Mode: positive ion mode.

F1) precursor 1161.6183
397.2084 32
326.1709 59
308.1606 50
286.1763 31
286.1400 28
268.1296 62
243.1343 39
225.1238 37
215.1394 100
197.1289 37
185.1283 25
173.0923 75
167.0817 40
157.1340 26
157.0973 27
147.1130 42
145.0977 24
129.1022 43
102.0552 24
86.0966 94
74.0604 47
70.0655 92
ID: Tentative composition C50H89N12O17S+. Confidence 0.53. Elutes at 2.8 min.
Peaks: 215.1394: C10H19N2O3+; 185.1283: C9H17N2O2+; 173.0923: C7H13N2O3+; 157.1340: C8H17N2O+; 157.0973: C7H13N2O2+; 147.1130: C6H15N2O2+; 145.0977: C6H13N2O2+; 102.0552: C4H8NO2+; 86.0966: C5H12N+; 74.0604: C3H8NO+; 70.0655: C4H8N+

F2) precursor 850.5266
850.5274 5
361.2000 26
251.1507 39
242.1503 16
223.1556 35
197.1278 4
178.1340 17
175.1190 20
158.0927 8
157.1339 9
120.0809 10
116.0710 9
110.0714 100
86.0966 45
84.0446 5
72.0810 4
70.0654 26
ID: Low-mass fragments fit 158.0927 C6H12N3O2+, 157.1339 C8H17N2O+, 120.0809 C8H10N+, 116.0710 C5H10NO2+, 110.0714 C5H8N3+, 86.0966 C5H12N+, 70.0654 C4H8N+. Commonly read as 110.0714 (histidine immonium), 86.0966 (leucine or isoleucine immonium), 70.0654 (proline immonium), though other structures fit. Elutes at 2.7 min.

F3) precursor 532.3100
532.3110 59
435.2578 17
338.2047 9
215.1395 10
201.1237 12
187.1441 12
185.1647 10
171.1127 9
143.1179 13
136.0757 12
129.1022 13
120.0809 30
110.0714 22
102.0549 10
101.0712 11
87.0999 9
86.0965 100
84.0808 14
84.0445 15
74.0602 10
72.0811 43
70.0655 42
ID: Ion C25H43N5NaO6+, likely [M+Na]+ of C25H43N5O6; structure open. Confidence 0.74. Elutes at 2.6 min.
Peaks: 532.3110: precursor; 435.2578: C20H36N4NaO5+ loss of C5H7NO; 215.1395: C10H19N2O3+; 201.1237: C9H17N2O3+; 187.1441: C9H19N2O2+; 185.1647: C10H21N2O+; 171.1127: C8H15N2O2+; 143.1179: C7H15N2O+; 136.0757: C8H10NO+; 120.0809: C8H10N+; 110.0714: C5H8N3+; 102.0549: C4H8NO2+; 101.0712: C4H9N2O+; 86.0965: C5H12N+; 84.0808: C5H10N+; 84.0445: C4H6NO+; 74.0602: C3H8NO+; 72.0811: C4H10N+; 70.0655: C4H8N+

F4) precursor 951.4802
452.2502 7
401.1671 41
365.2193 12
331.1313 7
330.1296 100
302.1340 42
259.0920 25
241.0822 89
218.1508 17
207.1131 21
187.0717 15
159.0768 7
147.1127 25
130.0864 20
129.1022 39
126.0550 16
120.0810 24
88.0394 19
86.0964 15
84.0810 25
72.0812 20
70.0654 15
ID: Low-mass fragments fit 159.0768 C6H11N2O3+, 147.1127 C6H15N2O2+, 130.0864 C6H12NO2+, 126.0550 C6H8NO2+, 120.0810 C8H10N+, 88.0394 C3H6NO2+, 86.0964 C5H12N+, 84.0810 C5H10N+, 72.0812 C4H10N+, 70.0654 C4H8N+. Commonly read as 120.0810 (phenylalanine immonium), 84.0810 (lysine or pipecolate immonium), 70.0654 (proline immonium), though other structures fit. Elutes at 2.8 min.

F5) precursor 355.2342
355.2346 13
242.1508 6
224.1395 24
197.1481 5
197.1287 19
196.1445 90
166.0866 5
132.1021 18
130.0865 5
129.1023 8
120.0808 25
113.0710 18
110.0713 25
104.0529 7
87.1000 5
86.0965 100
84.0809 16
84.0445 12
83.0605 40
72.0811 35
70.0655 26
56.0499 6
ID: Formula candidates: C17H31N4O4+ (94% of fragment height). Top candidate: [M+H]+ of C17H30N4O4. Assuming C17H31N4O4+: assigned ions: 242.1508 C11H20N3O3+, 224.1395 C11H18N3O2+, 197.1287 C10H17N2O2+, 196.1445 C10H18N3O+, 166.0866 C9H12NO2+, 132.1021 C6H14NO2+, 130.0865 C6H12NO2+, 120.0808 C8H10N+, 113.0710 C5H9N2O+, 110.0713 C5H8N3+, 86.0965 C5H12N+, 84.0809 C5H10N+, 84.0445 C4H6NO+, 83.0605 C4H7N2+, 72.0811 C4H10N+, 70.0655 C4H8N+, 56.0499 C3H6N+. Elutes at 2.7 min.

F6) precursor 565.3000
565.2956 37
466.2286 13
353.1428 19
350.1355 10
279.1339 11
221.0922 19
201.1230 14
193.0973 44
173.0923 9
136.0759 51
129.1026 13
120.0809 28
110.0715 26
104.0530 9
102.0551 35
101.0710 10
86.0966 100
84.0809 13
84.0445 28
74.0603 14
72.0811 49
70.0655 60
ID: Tentative composition C26H41N6O8+. This scan alone may not settle the call. Confidence 0.69. Elutes at 2.6 min.
Peaks: 565.2956: precursor; 466.2286: C21H32N5O7+ loss of C5H9NO; 353.1428: C10H21N6O8+; 350.1355: C16H20N3O6+; 279.1339: C14H19N2O4+; 221.0922: C11H13N2O3+; 201.1230: C9H17N2O3+; 193.0973: C10H13N2O2+; 173.0923: C7H13N2O3+; 136.0759: C8H10NO+; 120.0809: C8H10N+; 110.0715: C5H8N3+; 102.0551: C4H8NO2+; 101.0710: C4H9N2O+; 86.0966: C5H12N+; 84.0809: C5H10N+; 84.0445: C4H6NO+; 74.0603: C3H8NO+; 72.0811: C4H10N+; 70.0655: C4H8N+
Structure candidates for C26H40N6O8 [M+H]+, most likely first: CC(C)CC(N)C(=O)NC(C(=O)NC(C)C(=O)NC(Cc1ccccc1)C(=O)NC(CC(N)=O)C(=O)O)C(C)O (in silico): 11%; other: 89%

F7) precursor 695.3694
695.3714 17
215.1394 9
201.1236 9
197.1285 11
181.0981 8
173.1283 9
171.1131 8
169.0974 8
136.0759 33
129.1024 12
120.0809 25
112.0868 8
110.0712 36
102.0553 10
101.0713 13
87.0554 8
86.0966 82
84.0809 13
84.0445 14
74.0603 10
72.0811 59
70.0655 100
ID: Tentative composition C31H51N8O10+. Another ion of the same compound would help confirm this. Confidence 0.64. Elutes at 2.8 min.
Peaks: 695.3714: precursor; 215.1394: C10H19N2O3+; 201.1236: C9H17N2O3+; 197.1285: C10H17N2O2+; 181.0981: C9H13N2O2+; 173.1283: C8H17N2O2+; 171.1131: C8H15N2O2+; 169.0974: C8H13N2O2+; 136.0759: C8H10NO+; 120.0809: C8H10N+; 112.0868: C5H10N3+; 110.0712: C5H8N3+; 102.0553: C4H8NO2+; 101.0713: C4H9N2O+; 87.0554: C3H7N2O+; 86.0966: C5H12N+; 84.0809: C5H10N+; 84.0445: C4H6NO+; 74.0603: C3H8NO+; 72.0811: C4H10N+; 70.0655: C4H8N+

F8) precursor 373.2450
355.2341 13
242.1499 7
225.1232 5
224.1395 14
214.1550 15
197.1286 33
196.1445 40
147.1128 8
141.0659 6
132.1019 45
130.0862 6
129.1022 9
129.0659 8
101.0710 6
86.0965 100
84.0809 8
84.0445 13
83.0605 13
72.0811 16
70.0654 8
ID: Tentatively Gln-Leu-Ile, CCC(C)C(NC(=O)C(CC(C)C)NC(=O)C(N)CCC(N)=O)C(=O)O or a related isomer (C17H32N4O5, [M+H]+). Confidence 0.52. Elutes at 2.6 min.
Peaks: 355.2341: C17H31N4O4+ loss of H2O; 242.1499: C11H20N3O3+; 225.1232: C11H17N2O3+; 224.1395: C11H18N3O2+; 214.1550: C10H20N3O2+; 197.1286: C10H17N2O2+; 196.1445: C10H18N3O+; 147.1128: C6H15N2O2+; 141.0659: C6H9N2O2+; 132.1019: C6H14NO2+; 130.0862: C6H12NO2+; 129.0659: C5H9N2O2+; 101.0710: C4H9N2O+; 86.0965: C5H12N+; 84.0809: C5H10N+; 84.0445: C4H6NO+; 83.0605: C4H7N2+; 72.0811: C4H10N+; 70.0654: C4H8N+
Structure candidates for C17H32N4O5 [M+H]+, most likely first: Gln-Ile-Leu, CCC(C)C(NC(=O)C(N)CCC(N)=O)C(=O)NC(CC(C)C)C(=O)O: 8%; Gln-Leu-Ile, CCC(C)C(NC(=O)C(CC(C)C)NC(=O)C(N)CCC(N)=O)C(=O)O: 5%; Gln-Leu-Leu, CC(C)CC(NC(=O)C(CC(C)C)NC(=O)C(N)CCC(N)=O)C(=O)O: 5%; other: 82%

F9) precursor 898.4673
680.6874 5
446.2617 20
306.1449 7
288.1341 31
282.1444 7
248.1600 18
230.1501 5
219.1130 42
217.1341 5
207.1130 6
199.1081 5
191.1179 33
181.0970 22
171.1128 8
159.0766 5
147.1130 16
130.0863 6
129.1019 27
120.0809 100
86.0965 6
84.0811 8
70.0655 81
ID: Ion C43H64N9O12+, likely [M+H]+ of C43H63N9O12; structure open. Likely class: Carboxylic acids and derivatives. Confidence 0.71. Elutes at 2.6 min.
Peaks: 306.1449: C15H20N3O4+; 288.1341: C15H18N3O3+; 282.1444: C13H20N3O4+; 248.1600: C10H22N3O4+; 230.1501: C10H20N3O3+; 219.1130: C12H15N2O2+; 217.1341: C13H17N2O+; 207.1130: C11H15N2O2+; 199.1081: C9H15N2O3+; 191.1179: C11H15N2O+; 181.0970: C9H13N2O2+; 171.1128: C8H15N2O2+; 159.0766: C6H11N2O3+; 147.1130: C6H15N2O2+; 130.0863: C6H12NO2+; 120.0809: C8H10N+; 86.0965: C5H12N+; 84.0811: C5H10N+; 70.0655: C4H8N+

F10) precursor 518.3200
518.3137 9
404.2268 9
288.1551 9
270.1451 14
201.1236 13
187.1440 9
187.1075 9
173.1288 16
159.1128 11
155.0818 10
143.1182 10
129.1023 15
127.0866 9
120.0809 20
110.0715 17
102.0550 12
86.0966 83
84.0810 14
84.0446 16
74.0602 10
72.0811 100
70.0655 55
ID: Tentative composition C23H44N5O8+. Confidence 0.52. Elutes at 2.8 min.
Peaks: 518.3137: precursor; 288.1551: C12H22N3O5+; 270.1451: C12H20N3O4+; 201.1236: C9H17N2O3+; 187.1440: C9H19N2O2+; 187.1075: C8H15N2O3+; 173.1288: C8H17N2O2+; 159.1128: C7H15N2O2+; 155.0818: C7H11N2O2+; 143.1182: C7H15N2O+; 127.0866: C6H11N2O+; 120.0809: C8H10N+; 110.0715: C5H8N3+; 102.0550: C4H8NO2+; 86.0966: C5H12N+; 84.0810: C5H10N+; 84.0446: C4H6NO+; 74.0602: C3H8NO+; 72.0811: C4H10N+; 70.0655: C4H8N+

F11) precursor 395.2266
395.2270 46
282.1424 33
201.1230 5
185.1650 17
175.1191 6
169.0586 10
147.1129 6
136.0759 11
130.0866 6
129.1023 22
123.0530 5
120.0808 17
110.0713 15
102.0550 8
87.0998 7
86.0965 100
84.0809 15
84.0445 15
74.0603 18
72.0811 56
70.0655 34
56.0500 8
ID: Tentative composition C17H32N4NaO5+. Confidence 0.69. Elutes at 2.7 min.
Peaks: 395.2270: precursor; 282.1424: C11H21N3NaO4+; 201.1230: C9H17N2O3+; 185.1650: C10H21N2O+; 175.1191: C6H15N4O2+; 169.0586: C5H10N2NaO3+; 147.1129: C6H15N2O2+; 136.0759: C8H10NO+; 130.0866: C6H12NO2+; 123.0530: C4H8N2NaO+; 120.0808: C8H10N+; 110.0713: C5H8N3+; 102.0550: C4H8NO2+; 86.0965: C5H12N+; 84.0809: C5H10N+; 84.0445: C4H6NO+; 74.0603: C3H8NO+; 72.0811: C4H10N+; 70.0655: C4H8N+; 56.0500: C3H6N+

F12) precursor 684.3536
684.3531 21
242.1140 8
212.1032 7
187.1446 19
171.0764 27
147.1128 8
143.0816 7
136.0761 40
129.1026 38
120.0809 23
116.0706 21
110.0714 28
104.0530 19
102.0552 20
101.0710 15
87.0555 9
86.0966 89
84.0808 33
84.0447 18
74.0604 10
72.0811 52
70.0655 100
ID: Low-mass fragments fit 171.0764 C7H11N2O3+, 147.1128 C6H15N2O2+, 143.0816 C6H11N2O2+, 136.0761 C8H10NO+, 120.0809 C8H10N+, 116.0706 C5H10NO2+, 110.0714 C5H8N3+, 102.0552 C4H8NO2+, 101.0710 C4H9N2O+, 87.0555 C3H7N2O+, 86.0966 C5H12N+, 84.0808 C5H10N+, 84.0447 C4H6NO+, 74.0604 C3H8NO+, 72.0811 C4H10N+, 70.0655 C4H8N+. Commonly read as 136.0761 (tyrosine immonium), 120.0809 (phenylalanine immonium), 110.0714 (histidine immonium), though other structures fit. Elutes at 2.6 min.

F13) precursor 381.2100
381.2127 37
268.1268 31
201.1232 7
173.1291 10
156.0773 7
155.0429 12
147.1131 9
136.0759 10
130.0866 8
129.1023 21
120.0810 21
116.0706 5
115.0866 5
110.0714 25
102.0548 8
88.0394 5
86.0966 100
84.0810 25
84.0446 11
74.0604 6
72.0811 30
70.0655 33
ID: Ion C16H30N4NaO5+, likely [M+Na]+ of C16H30N4O5; structure open. Confidence 0.89. Elutes at 2.7 min.
Peaks: 381.2127: precursor; 268.1268: C10H19N3NaO4+; 201.1232: C9H17N2O3+; 173.1291: C8H17N2O2+; 156.0773: C6H10N3O2+; 155.0429: C4H8N2NaO3+; 147.1131: C6H15N2O2+; 136.0759: C8H10NO+; 130.0866: C6H12NO2+; 120.0810: C8H10N+; 116.0706: C5H10NO2+; 115.0866: C5H11N2O+; 110.0714: C5H8N3+; 102.0548: C4H8NO2+; 88.0394: C3H6NO2+; 86.0966: C5H12N+; 84.0810: C5H10N+; 84.0446: C4H6NO+; 74.0604: C3H8NO+; 72.0811: C4H10N+; 70.0655: C4H8N+

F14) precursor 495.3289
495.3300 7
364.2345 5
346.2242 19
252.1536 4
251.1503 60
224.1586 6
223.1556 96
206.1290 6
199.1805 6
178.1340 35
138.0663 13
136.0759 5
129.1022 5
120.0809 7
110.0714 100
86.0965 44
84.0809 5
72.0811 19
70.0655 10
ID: Ion C24H43N6O5+, likely [M+H]+ of C24H42N6O5; structure open. Confidence 0.86. Elutes at 2.8 min.
Peaks: 495.3300: precursor; 364.2345: C18H30N5O3+; 346.2242: C18H28N5O2+; 251.1503: C12H19N4O2+; 223.1556: C11H19N4O+; 206.1290: C11H16N3O+; 199.1805: C11H23N2O+; 178.1340: C10H16N3+; 138.0663: C6H8N3O+; 136.0759: C8H10NO+; 120.0809: C8H10N+; 110.0714: C5H8N3+; 86.0965: C5H12N+; 84.0809: C5H10N+; 72.0811: C4H10N+; 70.0655: C4H8N+

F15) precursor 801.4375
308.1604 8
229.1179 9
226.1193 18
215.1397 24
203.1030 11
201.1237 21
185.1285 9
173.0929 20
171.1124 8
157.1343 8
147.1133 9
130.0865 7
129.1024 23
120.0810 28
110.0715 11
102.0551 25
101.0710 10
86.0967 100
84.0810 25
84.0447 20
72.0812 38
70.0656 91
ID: Low-mass fragments fit 157.1343 C8H17N2O+, 147.1133 C6H15N2O2+, 130.0865 C6H12NO2+, 120.0810 C8H10N+, 110.0715 C5H8N3+, 102.0551 C4H8NO2+, 101.0710 C4H9N2O+, 86.0967 C5H12N+, 84.0810 C5H10N+, 84.0447 C4H6NO+, 72.0812 C4H10N+, 70.0656 C4H8N+. Commonly read as 120.0810 (phenylalanine immonium), 86.0967 (leucine or isoleucine immonium), 84.0810 (lysine or pipecolate immonium), though other structures fit. Elutes at 2.7 min.

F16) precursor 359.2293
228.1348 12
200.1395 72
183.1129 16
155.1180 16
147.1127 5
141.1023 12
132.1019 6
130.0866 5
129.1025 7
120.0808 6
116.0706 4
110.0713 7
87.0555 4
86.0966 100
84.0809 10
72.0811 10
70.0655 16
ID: Tentatively Asn-Leu-Ile, CCC(C)C(NC(=O)C(CC(C)C)NC(=O)C(N)CC(N)=O)C(=O)O or a related isomer (C16H30N4O5, [M+H]+). Likely class: Polypeptides. Confidence 0.52. Elutes at 2.6 min.
Peaks: 228.1348: C10H18N3O3+; 200.1395: C9H18N3O2+; 183.1129: C9H15N2O2+; 155.1180: C8H15N2O+; 147.1127: C6H15N2O2+; 141.1023: C7H13N2O+; 132.1019: C6H14NO2+; 130.0866: C6H12NO2+; 120.0808: C8H10N+; 116.0706: C5H10NO2+; 110.0713: C5H8N3+; 87.0555: C3H7N2O+; 86.0966: C5H12N+; 84.0809: C5H10N+; 72.0811: C4H10N+; 70.0655: C4H8N+

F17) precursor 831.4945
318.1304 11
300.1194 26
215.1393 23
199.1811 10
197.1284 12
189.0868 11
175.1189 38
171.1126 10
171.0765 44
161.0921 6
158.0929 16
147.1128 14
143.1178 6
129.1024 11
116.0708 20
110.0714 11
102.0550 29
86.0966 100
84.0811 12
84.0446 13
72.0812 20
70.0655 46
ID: Tentative composition C36H67N10O12+. Confidence 0.52. Elutes at 2.8 min.
Peaks: 215.1393: C10H19N2O3+; 199.1811: C11H23N2O+; 197.1284: C10H17N2O2+; 189.0868: C7H13N2O4+; 175.1189: C6H15N4O2+; 171.1126: C8H15N2O2+; 171.0765: C7H11N2O3+; 161.0921: C6H13N2O3+; 158.0929: C6H12N3O2+; 147.1128: C6H15N2O2+; 143.1178: C7H15N2O+; 116.0708: C5H10NO2+; 110.0714: C5H8N3+; 102.0550: C4H8NO2+; 86.0966: C5H12N+; 84.0811: C5H10N+; 84.0446: C4H6NO+; 72.0812: C4H10N+; 70.0655: C4H8N+

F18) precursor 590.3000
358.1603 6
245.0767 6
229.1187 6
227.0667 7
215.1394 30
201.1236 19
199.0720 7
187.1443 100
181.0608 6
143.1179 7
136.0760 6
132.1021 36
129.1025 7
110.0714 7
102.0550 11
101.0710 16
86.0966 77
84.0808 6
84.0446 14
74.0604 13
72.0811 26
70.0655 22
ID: Low-mass fragments fit 143.1179 C7H15N2O+, 136.0760 C8H10NO+, 132.1021 C6H14NO2+, 110.0714 C5H8N3+, 102.0550 C4H8NO2+, 101.0710 C4H9N2O+, 86.0966 C5H12N+, 84.0808 C5H10N+, 84.0446 C4H6NO+, 74.0604 C3H8NO+, 72.0811 C4H10N+, 70.0655 C4H8N+. Commonly read as 86.0966 (leucine or isoleucine immonium), 70.0655 (proline immonium), though other structures fit. Elutes at 2.7 min.

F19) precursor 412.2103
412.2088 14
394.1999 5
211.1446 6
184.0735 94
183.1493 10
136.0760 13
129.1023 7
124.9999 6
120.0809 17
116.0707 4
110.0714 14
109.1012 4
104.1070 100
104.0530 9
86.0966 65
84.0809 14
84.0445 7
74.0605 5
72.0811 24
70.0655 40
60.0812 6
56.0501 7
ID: Tentative composition C17H35NO8P+. Confidence 0.53. Elutes at 2.7 min.
Peaks: 412.2088: precursor; 394.1999: C17H33NO7P+ loss of H2O; 184.0735: C5H15NO4P+; 136.0760: C8H10NO+; 124.9999: C2H6O4P+; 120.0809: C8H10N+; 116.0707: C5H10NO2+; 109.1012: C8H13+; 104.1070: C5H14NO+; 86.0966: C5H12N+; 84.0809: C5H10N+; 84.0445: C4H6NO+; 74.0605: C3H8NO+; 72.0811: C4H10N+; 70.0655: C4H8N+; 60.0812: C3H10N+; 56.0501: C3H6N+

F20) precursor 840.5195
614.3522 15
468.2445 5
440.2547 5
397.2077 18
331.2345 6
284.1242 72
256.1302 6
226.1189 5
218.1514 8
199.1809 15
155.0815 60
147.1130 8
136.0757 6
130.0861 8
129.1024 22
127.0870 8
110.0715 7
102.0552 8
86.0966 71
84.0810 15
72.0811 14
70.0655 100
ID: Ion C39H70N9O11+, likely [M+H]+ of C39H69N9O11; structure open. Confidence 0.74. Elutes at 2.7 min.
Peaks: 284.1242: C12H18N3O5+; 226.1189: C10H16N3O3+; 199.1809: C11H23N2O+; 155.0815: C7H11N2O2+; 147.1130: C6H15N2O2+; 136.0757: C8H10NO+; 130.0861: C6H12NO2+; 127.0870: C6H11N2O+; 110.0715: C5H8N3+; 102.0552: C4H8NO2+; 86.0966: C5H12N+; 84.0810: C5H10N+; 72.0811: C4H10N+; 70.0655: C4H8N+

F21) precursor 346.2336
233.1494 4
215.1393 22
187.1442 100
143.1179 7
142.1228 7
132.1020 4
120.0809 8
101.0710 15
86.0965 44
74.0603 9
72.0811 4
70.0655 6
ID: Tentatively Thr-Leu-Ile, CCC(C)C(NC(=O)C(CC(C)C)NC(=O)C(N)C(C)O)C(=O)O or a related isomer (C16H31N3O5, [M+H]+). Likely class: Polypeptides. Confidence 0.52. Elutes at 2.7 min.
Peaks: 233.1494: C10H21N2O4+; 215.1393: C10H19N2O3+; 187.1442: C9H19N2O2+; 143.1179: C7H15N2O+; 142.1228: C8H16NO+; 132.1020: C6H14NO2+; 120.0809: C8H10N+; 101.0710: C4H9N2O+; 86.0965: C5H12N+; 74.0603: C3H8NO+; 72.0811: C4H10N+; 70.0655: C4H8N+
Structure candidates for C16H31N3O5 [M+H]+, most likely first: Thr-Ile-Ile, CCC(C)C(NC(=O)C(NC(=O)C(N)C(C)O)C(C)CC)C(=O)O: 13%; Thr-Ile-Leu, CCC(C)C(NC(=O)C(N)C(C)O)C(=O)NC(CC(C)C)C(=O)O: 7%; Thr-Leu-Ile, CCC(C)C(NC(=O)C(CC(C)C)NC(=O)C(N)C(C)O)C(=O)O: 5%; other: 75%

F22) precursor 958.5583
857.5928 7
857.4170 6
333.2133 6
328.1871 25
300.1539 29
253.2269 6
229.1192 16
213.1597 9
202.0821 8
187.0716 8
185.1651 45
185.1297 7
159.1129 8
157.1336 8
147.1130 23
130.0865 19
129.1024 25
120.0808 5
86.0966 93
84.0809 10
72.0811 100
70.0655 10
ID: Ion C42H76N11O14+, likely [M+H]+ of C42H75N11O14; structure open. Likely class: Carboxylic acids and derivatives. Confidence 0.88. Elutes at 2.8 min.
Peaks: 333.2133: C14H29N4O5+; 300.1539: C9H18N9O3+; 253.2269: C15H29N2O+; 213.1597: C11H21N2O2+; 202.0821: C7H12N3O4+; 187.0716: C7H11N2O4+; 185.1651: C10H21N2O+; 159.1129: C7H15N2O2+; 157.1336: C8H17N2O+; 147.1130: C6H15N2O2+; 130.0865: C6H12NO2+; 120.0808: C8H10N+; 86.0966: C5H12N+; 84.0809: C5H10N+; 72.0811: C4H10N+; 70.0655: C4H8N+

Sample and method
Species: Mus musculus
Acquired on: Q Exactive
Run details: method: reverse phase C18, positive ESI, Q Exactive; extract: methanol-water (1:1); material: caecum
Dataset: ABX 3D Mouse Plates 1-16
Tags: 3DMouse
Accession: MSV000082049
